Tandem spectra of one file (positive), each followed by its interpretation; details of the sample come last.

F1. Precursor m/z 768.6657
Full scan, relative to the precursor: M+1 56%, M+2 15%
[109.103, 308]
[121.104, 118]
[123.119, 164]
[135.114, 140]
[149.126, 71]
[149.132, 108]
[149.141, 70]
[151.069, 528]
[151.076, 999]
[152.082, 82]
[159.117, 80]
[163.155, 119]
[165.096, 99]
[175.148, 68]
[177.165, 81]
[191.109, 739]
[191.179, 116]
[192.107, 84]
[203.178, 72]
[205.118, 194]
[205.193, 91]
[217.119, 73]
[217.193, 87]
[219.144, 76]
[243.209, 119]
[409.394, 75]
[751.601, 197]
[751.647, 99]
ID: Best ion formula, uncertain: C53H86NO2+. Much of the strong signal is not assigned to this ion. Observed at 7.1 min. Collision energy 20.

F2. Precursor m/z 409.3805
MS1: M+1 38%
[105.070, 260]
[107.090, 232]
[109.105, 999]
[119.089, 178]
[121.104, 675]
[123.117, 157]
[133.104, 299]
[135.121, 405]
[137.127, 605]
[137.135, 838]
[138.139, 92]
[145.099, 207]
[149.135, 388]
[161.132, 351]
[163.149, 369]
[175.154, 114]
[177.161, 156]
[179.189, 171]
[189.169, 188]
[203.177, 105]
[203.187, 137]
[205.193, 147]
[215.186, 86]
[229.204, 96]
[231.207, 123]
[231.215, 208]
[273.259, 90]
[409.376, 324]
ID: Ion formula C30H49+; adduct and structure open. A better scan would help confirm this. Much of the strong signal is not assigned to this ion. Observed at 9.3 min. Collision energy 20.

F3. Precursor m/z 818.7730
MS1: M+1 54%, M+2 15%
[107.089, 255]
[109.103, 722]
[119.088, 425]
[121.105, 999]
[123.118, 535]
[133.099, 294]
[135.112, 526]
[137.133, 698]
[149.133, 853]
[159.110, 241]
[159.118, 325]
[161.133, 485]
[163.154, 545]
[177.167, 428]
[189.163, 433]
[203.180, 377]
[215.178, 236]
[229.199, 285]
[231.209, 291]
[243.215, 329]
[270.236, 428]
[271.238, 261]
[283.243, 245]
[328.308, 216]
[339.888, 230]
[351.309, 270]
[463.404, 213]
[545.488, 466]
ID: Fragments with one fitting formula: 163.154 C6H19N4O+, 137.133 C10H17+, 123.118 C9H15+, 109.103 C8H13+. No formula scored well. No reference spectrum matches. Observed at 9.4 min. Collision energy 20.

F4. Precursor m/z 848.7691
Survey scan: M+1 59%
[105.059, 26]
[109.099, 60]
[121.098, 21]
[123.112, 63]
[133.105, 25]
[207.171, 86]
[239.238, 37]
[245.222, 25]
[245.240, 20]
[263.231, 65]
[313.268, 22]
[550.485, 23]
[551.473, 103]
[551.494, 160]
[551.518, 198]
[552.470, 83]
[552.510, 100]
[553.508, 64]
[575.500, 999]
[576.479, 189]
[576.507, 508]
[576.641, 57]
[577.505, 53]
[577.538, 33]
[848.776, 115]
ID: Likely formula C53H98O6 ([M+NH4]+, ion C53H102NO6+). Class: Glycerolipids. Confidence 0.96. Observed at 8.5 min. Collision energy 20.
Peak formulas, by exact mass: m/z 575.500 C37H67O4+ | m/z 576.641 C40H82N+ | m/z 848.776 C53H102NO6+ precursor

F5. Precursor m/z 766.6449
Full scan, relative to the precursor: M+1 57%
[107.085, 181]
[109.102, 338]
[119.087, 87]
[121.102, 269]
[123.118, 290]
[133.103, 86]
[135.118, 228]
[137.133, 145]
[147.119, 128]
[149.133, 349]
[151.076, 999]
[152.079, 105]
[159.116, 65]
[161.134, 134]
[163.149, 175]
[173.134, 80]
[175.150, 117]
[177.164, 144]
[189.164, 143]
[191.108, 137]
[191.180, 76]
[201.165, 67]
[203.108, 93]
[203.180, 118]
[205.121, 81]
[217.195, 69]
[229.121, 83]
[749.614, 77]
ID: Likely formula C53H80O2 ([M+NH4]+, ion C53H84NO2+). Confidence 0.85. Observed at 7.8 min. Collision energy 20.
Peak formulas, by exact mass: m/z 107.085 C8H11+ | m/z 109.102 C8H13+ | m/z 119.087 C9H11+ | m/z 123.118 C9H15+ | m/z 133.103 C10H13+ | m/z 135.118 C10H15+ | m/z 137.133 C10H17+ | m/z 149.133 C11H17+ | m/z 151.076 C9H11O2+ | m/z 159.116 C12H15+ | m/z 163.149 C12H19+ | m/z 173.134 C13H17+ | m/z 175.150 C13H19+ | m/z 177.164 C13H21+ | m/z 189.164 C14H21+ | m/z 191.108 C12H15O2+ | m/z 191.180 C14H23+ | m/z 201.165 C15H21+ | m/z 203.108 C13H15O2+ | m/z 203.180 C15H23+ | m/z 205.121 C13H17O2+ | m/z 217.195 C16H25+ | m/z 229.121 C15H17O2+
Structure candidates for C53H80O2 [M+NH4]+, most likely first: 0.46 Plastoquinone, CC(C)=CCCC(C)=CCCC(C)=CCCC(C)=CCCC(C)=CCCC(C)=CCCC(C)=CCCC(C)=CCCC(C)=CCC1=CC(=O)C(C)=C(C)C1=O | 0.04 CC(C)=CCCC(C)=CCCC(C)=CCCC(C)=CCCC(C)=CCCC=C(C)CCC(C)=CCCC(C)=CCCC(C)=CCC1=CC(=O)C(C)=C(C)C1=O | 0.50 not listed

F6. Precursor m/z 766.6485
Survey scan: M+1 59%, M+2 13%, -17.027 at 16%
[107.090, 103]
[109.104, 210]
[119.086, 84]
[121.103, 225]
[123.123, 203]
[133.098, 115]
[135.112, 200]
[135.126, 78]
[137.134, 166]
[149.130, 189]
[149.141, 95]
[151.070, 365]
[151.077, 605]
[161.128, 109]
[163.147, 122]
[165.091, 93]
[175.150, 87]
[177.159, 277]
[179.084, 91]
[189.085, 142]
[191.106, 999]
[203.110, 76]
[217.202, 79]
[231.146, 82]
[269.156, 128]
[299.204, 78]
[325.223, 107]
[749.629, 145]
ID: Best ion formula, uncertain: C53H84NO2+. Much of the strong signal is not assigned to this ion. Observed at 7.0 min. Collision energy 20.

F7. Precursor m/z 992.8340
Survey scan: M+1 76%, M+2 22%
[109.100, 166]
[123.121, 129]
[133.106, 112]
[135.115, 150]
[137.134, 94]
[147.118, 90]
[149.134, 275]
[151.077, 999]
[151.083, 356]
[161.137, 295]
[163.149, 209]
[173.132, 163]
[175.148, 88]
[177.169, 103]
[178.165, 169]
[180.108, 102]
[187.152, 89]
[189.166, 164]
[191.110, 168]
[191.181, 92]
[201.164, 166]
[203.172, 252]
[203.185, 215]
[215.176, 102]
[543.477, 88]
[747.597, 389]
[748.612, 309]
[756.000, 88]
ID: Fragments with one fitting formula: 163.149 C12H19+, 149.134 C11H17+, 137.134 C10H17+. No formula scored well. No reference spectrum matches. Observed at 9.3 min. Collision energy 20.

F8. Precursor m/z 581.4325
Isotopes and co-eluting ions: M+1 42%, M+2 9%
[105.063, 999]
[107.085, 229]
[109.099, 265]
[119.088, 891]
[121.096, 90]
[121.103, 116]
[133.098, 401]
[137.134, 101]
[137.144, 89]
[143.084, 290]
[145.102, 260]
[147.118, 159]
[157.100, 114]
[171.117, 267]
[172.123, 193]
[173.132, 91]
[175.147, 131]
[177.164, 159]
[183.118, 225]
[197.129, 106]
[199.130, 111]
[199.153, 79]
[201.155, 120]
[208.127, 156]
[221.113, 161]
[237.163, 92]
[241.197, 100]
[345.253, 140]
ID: Best ion formula, uncertain: C41H57O2+. A better scan would help confirm this. Much of the strong signal is not assigned to this ion. Observed at 7.6 min. Collision energy 20.

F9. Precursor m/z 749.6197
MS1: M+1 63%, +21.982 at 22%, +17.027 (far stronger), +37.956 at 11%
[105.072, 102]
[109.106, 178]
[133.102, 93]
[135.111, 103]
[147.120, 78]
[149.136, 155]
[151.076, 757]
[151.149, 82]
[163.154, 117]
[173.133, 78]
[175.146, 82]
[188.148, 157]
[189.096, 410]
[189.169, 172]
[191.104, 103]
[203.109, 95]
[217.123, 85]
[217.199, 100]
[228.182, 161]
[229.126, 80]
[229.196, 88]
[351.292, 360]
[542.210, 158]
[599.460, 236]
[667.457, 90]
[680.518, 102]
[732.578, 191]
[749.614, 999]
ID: Best ion formula, uncertain: C53H81O2+. A better scan would help confirm this. Much of the strong signal is not assigned to this ion. Observed at 7.8 min. Collision energy 20.

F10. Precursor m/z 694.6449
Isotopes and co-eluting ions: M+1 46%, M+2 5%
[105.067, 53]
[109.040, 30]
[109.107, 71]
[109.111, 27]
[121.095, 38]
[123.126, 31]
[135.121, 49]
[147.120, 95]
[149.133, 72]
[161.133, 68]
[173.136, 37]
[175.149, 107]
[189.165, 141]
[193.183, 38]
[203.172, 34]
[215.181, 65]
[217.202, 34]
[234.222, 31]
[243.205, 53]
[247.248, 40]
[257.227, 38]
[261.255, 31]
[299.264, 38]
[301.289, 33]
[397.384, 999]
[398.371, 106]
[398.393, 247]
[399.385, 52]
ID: [M+NH4]+ of C47H80O2; a weak lead is SE 29:1/18:2, CCCCCC=CCC=CCCCCCCCC(=O)OC1CCC2(C)C(=CCC3C2CCC2(C)C(C(C)CCC(CC)C(C)C)CCC32)C1 or something close to it. Class: Steroids and steroid derivatives. Confidence 0.54. Observed at 9.4 min. Collision energy 20.
Peak formulas, by exact mass: m/z 149.133 C11H17+ | m/z 161.133 C12H17+ | m/z 175.149 C13H19+ | m/z 189.165 C14H21+ | m/z 215.181 C16H23+ | m/z 397.384 C29H49+
Structure candidates for C47H80O2 [M+NH4]+, most likely first: 0.54 SE 29:1/18:2, CCCCCC=CCC=CCCCCCCCC(=O)OC1CCC2(C)C(=CCC3C2CCC2(C)C(C(C)CCC(CC)C(C)C)CCC32)C1 | 0.46 not listed

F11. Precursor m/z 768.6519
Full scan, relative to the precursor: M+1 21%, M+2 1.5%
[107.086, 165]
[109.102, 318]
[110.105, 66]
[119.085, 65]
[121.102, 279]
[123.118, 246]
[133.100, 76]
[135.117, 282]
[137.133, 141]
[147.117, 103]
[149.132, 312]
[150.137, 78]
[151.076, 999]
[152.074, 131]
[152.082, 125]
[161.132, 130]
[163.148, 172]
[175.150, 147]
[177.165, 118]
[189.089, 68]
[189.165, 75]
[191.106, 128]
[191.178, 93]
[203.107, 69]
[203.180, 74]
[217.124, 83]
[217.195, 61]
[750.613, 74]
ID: Fragments with one fitting formula: 147.117 C11H15+, 123.118 C9H15+, 109.102 C8H13+. No formula scored well. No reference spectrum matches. Observed at 7.8 min. Collision energy 20.

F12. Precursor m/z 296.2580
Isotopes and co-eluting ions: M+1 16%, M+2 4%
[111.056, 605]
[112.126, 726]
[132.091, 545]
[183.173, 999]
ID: Best ion formula, uncertain: C18H34NO2+. Confidence 0.54. Observed at 6.9 min. Collision energy 20.
Peak formulas, by exact mass: m/z 183.173 C12H23O+ (loss of C6H11NO)

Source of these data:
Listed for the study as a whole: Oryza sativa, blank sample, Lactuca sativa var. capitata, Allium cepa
Instrument: Waters Xevo G2 Q-Tof
Sample metadata: tissue: leaf, stem; organism: Stevia rebaudiana; growth med: soil (promix and vermiculite)
Title: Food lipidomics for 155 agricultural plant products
